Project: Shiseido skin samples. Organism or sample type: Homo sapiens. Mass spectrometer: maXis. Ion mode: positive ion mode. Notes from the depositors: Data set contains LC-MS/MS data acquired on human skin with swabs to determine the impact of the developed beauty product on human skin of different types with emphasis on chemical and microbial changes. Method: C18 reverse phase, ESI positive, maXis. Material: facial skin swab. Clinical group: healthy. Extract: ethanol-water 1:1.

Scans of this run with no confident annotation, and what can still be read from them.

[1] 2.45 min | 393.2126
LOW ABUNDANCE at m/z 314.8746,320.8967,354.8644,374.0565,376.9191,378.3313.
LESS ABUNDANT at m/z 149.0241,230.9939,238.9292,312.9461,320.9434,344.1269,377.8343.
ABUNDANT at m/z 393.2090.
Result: Best ion formula, uncertain: C16H34NaO9+. Another ion of the same compound would help confirm this.

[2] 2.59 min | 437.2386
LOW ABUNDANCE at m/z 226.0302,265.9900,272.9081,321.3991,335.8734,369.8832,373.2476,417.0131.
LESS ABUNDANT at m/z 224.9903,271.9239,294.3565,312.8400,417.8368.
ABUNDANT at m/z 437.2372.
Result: Composition C18H38NaO10+; not identified further. Another ion of the same compound would help confirm this.

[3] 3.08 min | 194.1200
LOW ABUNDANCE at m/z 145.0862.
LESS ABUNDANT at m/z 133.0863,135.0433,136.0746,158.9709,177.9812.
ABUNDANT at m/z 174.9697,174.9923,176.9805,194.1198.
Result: Reads as inorganic or metal-containing ion. Confidence 0.80.

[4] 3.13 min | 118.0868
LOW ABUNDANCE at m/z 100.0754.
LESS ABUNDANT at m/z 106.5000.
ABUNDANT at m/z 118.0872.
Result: Best ion formula, uncertain: C5H12NO2+. This scan alone may not settle the call.

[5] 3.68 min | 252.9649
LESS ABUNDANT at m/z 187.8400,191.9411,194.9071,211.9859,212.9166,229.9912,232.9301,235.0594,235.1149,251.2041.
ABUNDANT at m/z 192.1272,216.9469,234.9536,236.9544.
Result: Reads as inorganic or metal-containing ion. This scan alone may not settle the call. Confidence 0.63.

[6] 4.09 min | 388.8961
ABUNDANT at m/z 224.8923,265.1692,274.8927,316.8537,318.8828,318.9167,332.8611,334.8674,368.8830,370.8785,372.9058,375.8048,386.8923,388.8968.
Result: Losses from the precursor: 3 H2O to 334.8674.

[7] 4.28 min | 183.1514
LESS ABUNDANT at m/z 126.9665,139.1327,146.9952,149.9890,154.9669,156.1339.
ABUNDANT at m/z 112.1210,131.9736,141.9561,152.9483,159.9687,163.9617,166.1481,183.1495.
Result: Best ion formula, uncertain: C10H19N2O+. This scan alone may not settle the call. Much of the strong signal is not assigned to this ion.

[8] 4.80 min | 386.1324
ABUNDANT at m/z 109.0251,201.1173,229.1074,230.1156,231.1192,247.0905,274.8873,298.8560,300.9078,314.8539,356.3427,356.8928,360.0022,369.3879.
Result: Best ion formula, uncertain: C18H20N5O3S+. This scan alone may not settle the call.

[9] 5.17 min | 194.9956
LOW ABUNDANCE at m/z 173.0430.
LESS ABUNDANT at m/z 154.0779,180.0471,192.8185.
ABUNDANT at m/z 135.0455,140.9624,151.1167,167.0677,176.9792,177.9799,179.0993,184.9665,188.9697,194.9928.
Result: Reads as inorganic or metal-containing ion. This scan alone may not settle the call. Confidence 0.72.

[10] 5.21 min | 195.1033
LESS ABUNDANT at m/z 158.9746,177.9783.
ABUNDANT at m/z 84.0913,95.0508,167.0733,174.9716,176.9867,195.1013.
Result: Composition C11H15O3+; not identified further. This scan alone may not settle the call.

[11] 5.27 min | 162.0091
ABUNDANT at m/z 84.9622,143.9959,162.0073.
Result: Reads as inorganic or metal-containing ion. This scan alone may not settle the call. Confidence 0.74.

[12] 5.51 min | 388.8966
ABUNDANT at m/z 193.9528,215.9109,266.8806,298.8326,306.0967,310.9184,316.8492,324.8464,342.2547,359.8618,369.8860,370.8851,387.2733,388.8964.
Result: Losses from the precursor: H2O to 370.8851.

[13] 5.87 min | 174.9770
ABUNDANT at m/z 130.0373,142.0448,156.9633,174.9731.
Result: Reads as inorganic or metal-containing ion. This scan alone may not settle the call. Confidence 0.76.

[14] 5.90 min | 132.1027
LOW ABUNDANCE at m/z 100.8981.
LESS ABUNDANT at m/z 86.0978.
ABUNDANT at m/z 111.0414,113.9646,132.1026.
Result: Likely formula C6H13NO2 ([M+H]+, ion C6H14NO2+).

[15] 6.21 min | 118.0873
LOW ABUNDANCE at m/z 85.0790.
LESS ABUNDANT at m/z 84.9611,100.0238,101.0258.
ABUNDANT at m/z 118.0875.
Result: Best ion formula, uncertain: C5H12NO2+.

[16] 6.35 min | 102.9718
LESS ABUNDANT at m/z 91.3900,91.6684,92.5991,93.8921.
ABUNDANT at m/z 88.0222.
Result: Reads as inorganic or metal-containing ion. This scan alone may not settle the call. Confidence 0.78.

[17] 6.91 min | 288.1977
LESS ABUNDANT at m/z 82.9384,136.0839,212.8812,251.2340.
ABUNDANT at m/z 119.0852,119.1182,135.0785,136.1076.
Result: Composition C18H26NO2+; not identified further. This scan alone may not settle the call. Much of the strong signal is not assigned to this ion.

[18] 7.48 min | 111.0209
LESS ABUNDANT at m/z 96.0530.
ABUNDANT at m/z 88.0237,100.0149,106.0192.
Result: Best ion formula, uncertain: C2H8O3P+. Much of the strong signal is not assigned to this ion.

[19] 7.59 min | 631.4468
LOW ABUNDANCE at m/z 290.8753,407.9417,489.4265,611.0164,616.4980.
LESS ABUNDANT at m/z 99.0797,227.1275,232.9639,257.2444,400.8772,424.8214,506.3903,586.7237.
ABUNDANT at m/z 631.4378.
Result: Best ion formula, uncertain: C32H64NaO10+. Another ion of the same compound would help confirm this.

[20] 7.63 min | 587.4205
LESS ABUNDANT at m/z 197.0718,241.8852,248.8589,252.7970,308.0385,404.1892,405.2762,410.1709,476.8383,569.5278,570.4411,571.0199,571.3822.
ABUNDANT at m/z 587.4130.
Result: Best ion formula, uncertain: C30H60NaO9+. Another ion of the same compound would help confirm this.

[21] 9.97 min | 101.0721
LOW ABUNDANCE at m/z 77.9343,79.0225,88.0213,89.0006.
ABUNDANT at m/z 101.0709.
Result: Best ion formula, uncertain: C4H9N2O+. This scan alone may not settle the call.
